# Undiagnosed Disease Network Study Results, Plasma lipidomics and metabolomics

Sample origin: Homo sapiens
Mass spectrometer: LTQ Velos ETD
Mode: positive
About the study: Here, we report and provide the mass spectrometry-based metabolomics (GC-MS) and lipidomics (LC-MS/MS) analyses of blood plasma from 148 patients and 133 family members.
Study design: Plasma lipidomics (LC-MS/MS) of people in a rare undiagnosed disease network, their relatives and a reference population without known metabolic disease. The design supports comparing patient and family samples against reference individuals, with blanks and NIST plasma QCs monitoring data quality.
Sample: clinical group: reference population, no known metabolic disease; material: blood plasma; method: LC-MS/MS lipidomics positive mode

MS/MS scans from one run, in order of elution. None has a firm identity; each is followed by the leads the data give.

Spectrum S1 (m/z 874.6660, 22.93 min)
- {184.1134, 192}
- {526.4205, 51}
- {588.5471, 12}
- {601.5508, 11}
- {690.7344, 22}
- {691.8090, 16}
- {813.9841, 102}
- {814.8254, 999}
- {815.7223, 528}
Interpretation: Ion formula probably C52H93NO7P+. This scan alone may not settle the call. Much of the strong signal is not assigned to this ion.

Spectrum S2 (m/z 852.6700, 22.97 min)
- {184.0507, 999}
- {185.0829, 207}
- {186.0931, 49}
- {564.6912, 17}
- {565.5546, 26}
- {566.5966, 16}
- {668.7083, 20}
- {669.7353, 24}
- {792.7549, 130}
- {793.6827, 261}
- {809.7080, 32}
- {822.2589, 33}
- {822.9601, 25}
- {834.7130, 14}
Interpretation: Ion formula probably C50H93NO7P+. What was isolated is the M+2 isotope of that ion. (p = 0.51)

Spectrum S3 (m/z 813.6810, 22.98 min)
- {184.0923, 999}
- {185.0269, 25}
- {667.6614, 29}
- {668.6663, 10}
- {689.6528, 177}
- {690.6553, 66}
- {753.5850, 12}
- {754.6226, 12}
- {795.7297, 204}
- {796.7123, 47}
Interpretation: Ion formula probably C47H94N2O6P+. This scan alone may not settle the call. Much of the strong signal is not assigned to this ion.

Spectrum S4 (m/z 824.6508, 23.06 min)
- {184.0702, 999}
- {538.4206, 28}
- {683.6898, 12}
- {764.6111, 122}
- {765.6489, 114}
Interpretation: The ion is C48H91NO7P+.

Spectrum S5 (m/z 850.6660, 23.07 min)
- {184.0285, 999} C8H9O3P+•
- {564.5034, 27}
- {667.6153, 14}
- {789.6584, 12}
- {790.6328, 146}
- {791.6291, 91} C48H88O6P+ (C2H5NO lost)
- {821.7581, 19}
Interpretation: Ion formula probably C50H93NO7P+. This scan alone may not settle the call. (p = 0.78)

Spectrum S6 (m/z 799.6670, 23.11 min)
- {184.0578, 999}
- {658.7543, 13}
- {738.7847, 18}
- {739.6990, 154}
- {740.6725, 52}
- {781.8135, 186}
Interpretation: Ion formula probably C46H92N2O6P+. This scan alone may not settle the call. Much of the strong signal is not assigned to this ion.

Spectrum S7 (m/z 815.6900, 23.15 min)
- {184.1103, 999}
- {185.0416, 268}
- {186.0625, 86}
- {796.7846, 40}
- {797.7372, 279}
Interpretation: Ion formula probably C47H94N2O6P+. What was isolated is the M+2 isotope of that ion.

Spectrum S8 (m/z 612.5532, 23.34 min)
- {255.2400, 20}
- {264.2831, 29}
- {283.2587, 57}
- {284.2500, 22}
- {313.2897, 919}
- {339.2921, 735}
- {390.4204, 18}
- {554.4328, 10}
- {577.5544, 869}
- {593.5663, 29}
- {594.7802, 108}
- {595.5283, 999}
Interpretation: The ion is C37H74NO5+. This scan alone may not settle the call.
